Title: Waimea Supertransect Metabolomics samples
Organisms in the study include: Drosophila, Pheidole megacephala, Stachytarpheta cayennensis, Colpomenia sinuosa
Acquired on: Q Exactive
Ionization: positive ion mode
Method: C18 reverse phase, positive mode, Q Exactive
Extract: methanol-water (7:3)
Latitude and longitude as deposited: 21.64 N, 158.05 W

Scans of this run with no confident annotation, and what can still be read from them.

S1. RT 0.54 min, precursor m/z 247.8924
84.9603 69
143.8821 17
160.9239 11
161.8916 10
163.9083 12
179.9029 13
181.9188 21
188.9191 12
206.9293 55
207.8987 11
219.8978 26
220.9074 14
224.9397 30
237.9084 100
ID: Reads as inorganic or metal-containing ion.

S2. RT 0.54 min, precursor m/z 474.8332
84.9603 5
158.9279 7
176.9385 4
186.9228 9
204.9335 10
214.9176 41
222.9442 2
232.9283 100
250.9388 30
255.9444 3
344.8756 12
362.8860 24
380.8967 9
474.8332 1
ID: Reads as inorganic or metal-containing ion.

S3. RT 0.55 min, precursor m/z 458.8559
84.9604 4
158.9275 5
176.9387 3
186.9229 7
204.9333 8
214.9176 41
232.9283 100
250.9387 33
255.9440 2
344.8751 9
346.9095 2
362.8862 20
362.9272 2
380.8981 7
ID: Reads as inorganic or metal-containing ion.

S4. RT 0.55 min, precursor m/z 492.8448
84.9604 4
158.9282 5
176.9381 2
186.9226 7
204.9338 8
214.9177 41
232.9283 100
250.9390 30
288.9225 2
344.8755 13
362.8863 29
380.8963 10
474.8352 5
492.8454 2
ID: Reads as inorganic or metal-containing ion.

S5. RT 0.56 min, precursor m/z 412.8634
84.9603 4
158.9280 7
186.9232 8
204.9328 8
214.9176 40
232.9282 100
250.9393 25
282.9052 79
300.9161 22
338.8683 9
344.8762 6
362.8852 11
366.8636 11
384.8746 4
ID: Reads as inorganic or metal-containing ion.

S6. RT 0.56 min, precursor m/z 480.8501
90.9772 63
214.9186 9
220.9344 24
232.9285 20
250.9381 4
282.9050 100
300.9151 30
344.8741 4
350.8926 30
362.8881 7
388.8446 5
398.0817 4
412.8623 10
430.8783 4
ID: Reads as inorganic or metal-containing ion.

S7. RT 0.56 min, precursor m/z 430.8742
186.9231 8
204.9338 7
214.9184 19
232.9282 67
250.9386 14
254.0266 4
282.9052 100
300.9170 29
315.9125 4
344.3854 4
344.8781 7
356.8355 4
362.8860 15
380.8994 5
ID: Reads as inorganic or metal-containing ion.

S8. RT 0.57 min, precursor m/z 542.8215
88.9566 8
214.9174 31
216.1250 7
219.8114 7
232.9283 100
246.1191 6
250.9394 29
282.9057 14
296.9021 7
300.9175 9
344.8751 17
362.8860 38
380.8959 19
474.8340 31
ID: Reads as inorganic or metal-containing ion.

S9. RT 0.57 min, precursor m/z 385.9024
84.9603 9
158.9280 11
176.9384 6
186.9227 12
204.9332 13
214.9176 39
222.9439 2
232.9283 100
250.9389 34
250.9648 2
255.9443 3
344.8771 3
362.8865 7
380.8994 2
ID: Reads as inorganic or metal-containing ion.

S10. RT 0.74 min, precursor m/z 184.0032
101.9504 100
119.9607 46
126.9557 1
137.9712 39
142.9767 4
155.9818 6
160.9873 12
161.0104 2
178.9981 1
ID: Reads as inorganic or metal-containing ion.

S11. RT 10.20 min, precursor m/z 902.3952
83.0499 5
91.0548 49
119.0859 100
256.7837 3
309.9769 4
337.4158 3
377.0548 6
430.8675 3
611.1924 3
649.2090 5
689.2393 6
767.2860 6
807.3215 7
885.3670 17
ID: Likely CC(C)(c1ccccc1)c1ccc(OP2(=O)OCC3(CO2)COP(=O)(Oc2ccc(C(C)(C)c4ccccc4)cc2C(C)(C)c2ccccc2)OC3)c(C(C)(C)c2ccccc2)c1 (C53H58O8P2, [M+NH4]+).
Peak formulas, by exact mass: 885.3670 C53H59O8P2+ (NH3 lost) | 807.3215 C47H53O8P2+ (C6H9N lost) | 119.0859 C9H11+ (*C(C)(C)c1ccccc1) | 91.0548 C7H7+ | 83.0499 C5H7O+
